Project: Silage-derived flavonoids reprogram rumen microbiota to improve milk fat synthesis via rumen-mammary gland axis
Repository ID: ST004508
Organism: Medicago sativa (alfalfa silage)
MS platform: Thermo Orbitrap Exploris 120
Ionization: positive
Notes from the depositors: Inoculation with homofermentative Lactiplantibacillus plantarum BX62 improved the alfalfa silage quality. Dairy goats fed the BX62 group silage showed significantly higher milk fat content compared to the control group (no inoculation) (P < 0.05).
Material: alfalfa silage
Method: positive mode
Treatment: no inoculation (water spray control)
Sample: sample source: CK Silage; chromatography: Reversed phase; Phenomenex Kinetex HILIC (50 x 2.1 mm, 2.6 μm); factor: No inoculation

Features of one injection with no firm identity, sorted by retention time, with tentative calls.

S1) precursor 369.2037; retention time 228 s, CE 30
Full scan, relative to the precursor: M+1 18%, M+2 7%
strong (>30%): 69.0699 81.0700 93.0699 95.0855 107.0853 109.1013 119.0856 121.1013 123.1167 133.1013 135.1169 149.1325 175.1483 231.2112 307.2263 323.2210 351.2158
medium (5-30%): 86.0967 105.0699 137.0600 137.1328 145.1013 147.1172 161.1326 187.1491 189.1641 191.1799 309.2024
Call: Low-mass fragments fit 161.1326 C12H17+, 149.1325 C11H17+, 147.1172 C11H15+, 145.1013 C11H13+, 137.1328 C10H17+, 137.0600 C8H9O2+, 135.1169 C10H15+, 133.1013 C10H13+, 123.1167 C9H15+, 121.1013 C9H13+, 119.0856 C9H11+, 109.1013 C8H13+, 107.0853 C8H11+, 105.0699 C8H9+, 95.0855 C7H11+, 93.0699 C7H9+, 86.0967 C5H12N+, 81.0700 C6H9+, 69.0699 C5H9+. Formula: undetermined. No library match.

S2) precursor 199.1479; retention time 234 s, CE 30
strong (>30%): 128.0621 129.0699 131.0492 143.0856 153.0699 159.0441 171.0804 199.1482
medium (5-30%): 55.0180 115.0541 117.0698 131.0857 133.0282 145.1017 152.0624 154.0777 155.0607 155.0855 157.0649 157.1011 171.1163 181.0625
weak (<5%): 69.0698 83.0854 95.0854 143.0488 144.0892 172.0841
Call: Best ion formula, uncertain: C15H19+. The spectrum may be mixed.

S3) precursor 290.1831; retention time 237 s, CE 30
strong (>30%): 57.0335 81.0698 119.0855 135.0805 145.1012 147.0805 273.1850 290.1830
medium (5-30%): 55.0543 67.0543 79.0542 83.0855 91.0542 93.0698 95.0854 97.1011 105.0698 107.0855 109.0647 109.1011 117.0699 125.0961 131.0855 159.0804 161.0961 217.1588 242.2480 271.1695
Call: The ion is C18H25O3+. The selected precursor is its M+1 isotope peak. Estimated probability 0.91. The spectrum may be mixed.

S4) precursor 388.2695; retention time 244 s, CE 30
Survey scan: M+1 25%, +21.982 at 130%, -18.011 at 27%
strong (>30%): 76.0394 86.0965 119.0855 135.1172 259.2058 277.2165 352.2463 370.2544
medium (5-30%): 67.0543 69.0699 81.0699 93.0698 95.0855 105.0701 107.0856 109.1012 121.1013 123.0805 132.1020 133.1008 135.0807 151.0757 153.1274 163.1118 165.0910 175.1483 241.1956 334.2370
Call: The ion is C20H38NO6+. This ion alone may not settle the call. Estimated probability 0.94.
Peak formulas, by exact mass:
- 67.0543 C5H7+
- 69.0699 C5H9+
- 81.0699 C6H9+
- 93.0698 C7H9+
- 95.0855 C7H11+
- 105.0701 C8H9+
- 107.0856 C8H11+
- 109.1012 C8H13+
- 119.0855 C9H11+
- 121.1013 C9H13+
- 123.0805 C8H11O+
- 133.1008 C10H13+
- 135.0807 C9H11O+
- 135.1172 C10H15+
- 151.0757 C9H11O2+
- 153.1274 C10H17O+
- 163.1118 C11H15O+
- 165.0910 C10H13O2+
- 175.1483 C13H19+
- 241.1956 C18H25+
- 259.2058 C18H27O+
- 277.2165 C18H29O2+
- 334.2370 C20H32NO3+ (3 H2O lost)

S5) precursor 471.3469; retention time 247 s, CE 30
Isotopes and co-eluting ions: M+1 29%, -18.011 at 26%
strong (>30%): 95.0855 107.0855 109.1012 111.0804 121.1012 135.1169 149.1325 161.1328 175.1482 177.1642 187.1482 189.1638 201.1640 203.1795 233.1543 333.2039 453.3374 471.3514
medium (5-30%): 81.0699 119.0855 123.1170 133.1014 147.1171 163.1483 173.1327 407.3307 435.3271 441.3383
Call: Neutral losses: H2O to 453.3374, 2 H2O to 435.3271, CH2O2 + H2O to 407.3307. Low-mass fragments fit 173.1327 C13H17+, 163.1483 C12H19+, 161.1328 C12H17+, 149.1325 C11H17+, 147.1171 C11H15+, 135.1169 C10H15+, 133.1014 C10H13+, 123.1170 C9H15+, 121.1012 C9H13+, 119.0855 C9H11+, 111.0804 C7H11O+, 109.1012 C8H13+, 107.0855 C8H11+, 95.0855 C7H11+, 81.0699 C6H9+. Formula: undetermined. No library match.

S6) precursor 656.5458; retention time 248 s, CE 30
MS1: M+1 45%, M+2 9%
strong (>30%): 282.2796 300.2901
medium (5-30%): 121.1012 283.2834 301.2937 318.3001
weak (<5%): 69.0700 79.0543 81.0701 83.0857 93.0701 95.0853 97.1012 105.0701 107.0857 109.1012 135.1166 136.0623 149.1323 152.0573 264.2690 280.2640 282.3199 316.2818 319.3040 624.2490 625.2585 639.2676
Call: Best ion formula, uncertain: C38H74NO7+. Estimated probability 0.81.
Peak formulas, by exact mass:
- 95.0853 C7H11+
- 121.1012 C9H13+
- 282.2796 C18H36NO+
- 300.2901 C18H38NO2+
- 318.3001 C18H40NO3+
Possible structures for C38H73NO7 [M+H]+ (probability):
- CCCCCCCCCCCCCCC(O)C(O)C(CO)NC(=O)CCCCCCC1C(O)CC(O)C1C=CC(O)CCCCC, p=0.19
- other, p=0.81

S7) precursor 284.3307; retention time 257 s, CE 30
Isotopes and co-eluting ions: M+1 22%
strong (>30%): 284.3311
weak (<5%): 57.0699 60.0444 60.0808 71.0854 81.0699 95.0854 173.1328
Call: [M]+ of C19H42N; probably cetrimonium, CCCCCCCCCCCCCCCC[N+](C)(C)C or a near isomer. Estimated probability 0.78.
Peak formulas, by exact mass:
- 57.0699 C4H9+
- 60.0808 C3H10N+
- 71.0854 C5H11+
- 284.3311 C19H42N+ precursor
Possible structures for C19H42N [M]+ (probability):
- cetrimonium, CCCCCCCCCCCCCCCC[N+](C)(C)C, p=0.78
- trimethyl(4,8,12-trimethyltridecyl)azanium, CC(C)CCCC(C)CCCC(C)CCC[N+](C)(C)C, p=0.05
- other, p=0.17

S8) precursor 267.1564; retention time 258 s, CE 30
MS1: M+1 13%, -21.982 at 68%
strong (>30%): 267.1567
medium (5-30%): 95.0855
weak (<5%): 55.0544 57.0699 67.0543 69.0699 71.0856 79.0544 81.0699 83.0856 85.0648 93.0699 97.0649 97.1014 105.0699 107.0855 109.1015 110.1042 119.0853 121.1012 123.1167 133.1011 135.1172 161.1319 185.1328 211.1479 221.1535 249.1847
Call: Low-mass fragments fit 123.1167 C9H15+, 109.1015 C8H13+, 97.1014 C7H13+, 97.0649 C6H9O+, 95.0855 C7H11+, 85.0648 C5H9O+, 83.0856 C6H11+, 81.0699 C6H9+, 71.0856 C5H11+, 69.0699 C5H9+, 67.0543 C5H7+, 57.0699 C4H9+, 55.0544 C4H7+. Candidate ion formulas, none certain: C13H24NaO4+ 0.36. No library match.

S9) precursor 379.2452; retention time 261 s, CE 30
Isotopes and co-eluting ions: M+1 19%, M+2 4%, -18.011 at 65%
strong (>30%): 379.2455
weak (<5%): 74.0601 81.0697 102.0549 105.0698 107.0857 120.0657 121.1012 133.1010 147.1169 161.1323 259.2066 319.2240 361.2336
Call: Best ion formula, uncertain: C20H36NaO5+. This scan alone may not settle the call.

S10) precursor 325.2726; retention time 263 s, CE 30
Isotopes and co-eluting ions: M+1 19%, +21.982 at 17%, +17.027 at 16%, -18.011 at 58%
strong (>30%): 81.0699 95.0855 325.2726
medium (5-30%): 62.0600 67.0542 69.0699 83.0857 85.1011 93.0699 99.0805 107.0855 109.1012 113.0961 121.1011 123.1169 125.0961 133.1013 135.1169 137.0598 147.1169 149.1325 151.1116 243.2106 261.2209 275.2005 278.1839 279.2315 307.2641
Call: Neutral losses: C2H6O to 279.2315. Low-mass fragments fit 151.1116 C10H15O+, 149.1325 C11H17+, 135.1169 C10H15+, 125.0961 C8H13O+, 123.1169 C9H15+, 121.1011 C9H13+, 113.0961 C7H13O+, 109.1012 C8H13+, 107.0855 C8H11+, 99.0805 C6H11O+, 95.0855 C7H11+, 93.0699 C7H9+, 85.1011 C6H13+, 83.0857 C6H11+, 81.0699 C6H9+, 69.0699 C5H9+, 67.0542 C5H7+, 62.0600 C2H8NO+. Formula: undetermined. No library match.

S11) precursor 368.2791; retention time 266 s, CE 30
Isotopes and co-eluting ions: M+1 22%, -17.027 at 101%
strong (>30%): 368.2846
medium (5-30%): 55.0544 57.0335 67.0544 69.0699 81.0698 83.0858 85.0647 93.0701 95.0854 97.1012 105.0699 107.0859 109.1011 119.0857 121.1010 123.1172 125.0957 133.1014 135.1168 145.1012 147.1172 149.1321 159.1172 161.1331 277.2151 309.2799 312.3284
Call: Neutral losses: C3H9NO2 to 277.2151. Low-mass fragments fit 159.1172 C12H15+, 149.1321 C11H17+, 147.1172 C11H15+, 145.1012 C11H13+, 135.1168 C10H15+, 133.1014 C10H13+, 125.0957 C8H13O+, 123.1172 C9H15+, 121.1010 C9H13+, 119.0857 C9H11+, 109.1011 C8H13+, 107.0859 C8H11+, 105.0699 C8H9+, 97.1012 C7H13+, 95.0854 C7H11+, 93.0701 C7H9+, 85.0647 C5H9O+, 83.0858 C6H11+, 81.0698 C6H9+, 69.0699 C5H9+, 67.0544 C5H7+, 57.0335 C3H5O+, 55.0544 C4H7+. Formula: undetermined. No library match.

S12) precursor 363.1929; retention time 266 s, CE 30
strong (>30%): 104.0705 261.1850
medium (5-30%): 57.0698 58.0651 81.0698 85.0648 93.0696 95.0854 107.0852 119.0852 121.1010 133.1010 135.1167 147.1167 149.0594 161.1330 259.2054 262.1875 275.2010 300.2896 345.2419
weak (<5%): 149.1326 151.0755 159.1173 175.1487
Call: A weak lead: FA 18:3;O2 methyl ester, C19H32O4, [M+K]+. This ion alone may not settle the call. Estimated probability 0.56. The spectrum may be mixed.
Peak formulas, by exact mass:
- 57.0698 C4H9+
- 81.0698 C6H9+
- 85.0648 C5H9O+
- 93.0696 C7H9+
- 95.0854 C7H11+
- 107.0852 C8H11+
- 119.0852 C9H11+
- 121.1010 C9H13+
- 133.1010 C10H13+
- 135.1167 C10H15+
- 147.1167 C11H15+
- 149.0594 C9H9O2+
- 149.1326 C11H17+
- 151.0755 C9H11O2+
- 159.1173 C12H15+
- 161.1330 C12H17+
- 175.1487 C13H19+
- 259.2054 C18H27O+
- 261.1850 C17H25O2+
- 275.2010 C18H27O2+ (CH5KO2 lost)

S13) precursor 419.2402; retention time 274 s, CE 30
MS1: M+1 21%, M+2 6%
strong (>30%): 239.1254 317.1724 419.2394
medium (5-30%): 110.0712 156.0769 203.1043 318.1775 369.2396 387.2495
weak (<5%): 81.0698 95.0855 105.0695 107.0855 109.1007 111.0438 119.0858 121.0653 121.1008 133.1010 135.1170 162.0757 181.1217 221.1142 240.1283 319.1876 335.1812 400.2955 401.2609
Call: Best ion formula, uncertain: C22H36NaO6+. Estimated probability 0.78.
Peak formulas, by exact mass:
- 81.0698 C6H9+
- 181.1217 C11H17O2+
- 203.1043 C11H16NaO2+
- 239.1254 C11H20NaO4+
- 317.1724 C17H26NaO4+
- 419.2394 C22H36NaO6+ precursor

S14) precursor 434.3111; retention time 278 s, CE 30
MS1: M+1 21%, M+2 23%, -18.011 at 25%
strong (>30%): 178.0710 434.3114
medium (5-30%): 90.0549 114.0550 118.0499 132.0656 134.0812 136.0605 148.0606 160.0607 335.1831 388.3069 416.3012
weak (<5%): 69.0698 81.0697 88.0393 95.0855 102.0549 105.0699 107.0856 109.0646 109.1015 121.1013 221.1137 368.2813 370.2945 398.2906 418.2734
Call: Best ion formula, uncertain: C22H44NO7+. Estimated probability 0.86.
Peak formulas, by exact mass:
- 69.0698 C5H9+
- 81.0697 C6H9+
- 88.0393 C3H6NO2+
- 90.0549 C3H8NO2+
- 95.0855 C7H11+
- 102.0549 C4H8NO2+
- 105.0699 C8H9+
- 107.0856 C8H11+
- 109.0646 C7H9O+
- 109.1015 C8H13+
- 114.0550 C5H8NO2+
- 118.0499 C4H8NO3+
- 121.1013 C9H13+
- 132.0656 C5H10NO3+
- 134.0812 C5H12NO3+
- 136.0605 C4H10NO4+
- 148.0606 C5H10NO4+
- 160.0607 C6H10NO4+
- 178.0710 C6H12NO5+
- 370.2945 C21H40NO4+ (CH2O2 + H2O lost)
- 388.3069 C21H42NO5+ (CH2O2 lost)
- 398.2906 C22H40NO5+ (2 H2O lost)
- 416.3012 C22H42NO6+ (H2O lost)
- 434.3114 C22H44NO7+ precursor

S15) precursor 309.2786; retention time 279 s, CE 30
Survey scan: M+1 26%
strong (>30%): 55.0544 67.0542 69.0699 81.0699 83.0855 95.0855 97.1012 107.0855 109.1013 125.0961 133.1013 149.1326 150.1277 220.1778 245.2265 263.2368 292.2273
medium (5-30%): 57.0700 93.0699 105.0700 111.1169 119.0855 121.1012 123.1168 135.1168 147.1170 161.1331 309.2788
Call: Likely the lipid FA 18:2 ethyl ester (C20H36O2, [M+H]+). Estimated probability 0.82.
Peak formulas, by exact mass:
- 55.0544 C4H7+
- 57.0700 C4H9+
- 67.0542 C5H7+
- 69.0699 C5H9+
- 81.0699 C6H9+
- 83.0855 C6H11+
- 93.0699 C7H9+
- 95.0855 C7H11+
- 97.1012 C7H13+
- 105.0700 C8H9+
- 107.0855 C8H11+
- 109.1013 C8H13+
- 111.1169 C8H15+
- 119.0855 C9H11+
- 121.1012 C9H13+
- 123.1168 C9H15+
- 125.0961 C8H13O+
- 133.1013 C10H13+
- 135.1168 C10H15+
- 147.1170 C11H15+
- 149.1326 C11H17+
- 161.1331 C12H17+
- 245.2265 C18H29+ (C2H8O2 lost)
- 263.2368 C18H31O+ (C2H6O lost)
- 309.2788 C20H37O2+ precursor
